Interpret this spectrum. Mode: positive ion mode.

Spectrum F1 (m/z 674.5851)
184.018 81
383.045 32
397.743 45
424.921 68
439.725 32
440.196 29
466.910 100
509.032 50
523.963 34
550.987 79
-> Ion formula probably C41H81KNO3+. This ion alone may not settle the call. Elutes at 34.1 min.

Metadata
Organism: Homo sapiens
Acquired on: Orbitrap Eclipse
Material: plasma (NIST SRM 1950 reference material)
Method: MS/MS in quadrupole linear ion trap
Project: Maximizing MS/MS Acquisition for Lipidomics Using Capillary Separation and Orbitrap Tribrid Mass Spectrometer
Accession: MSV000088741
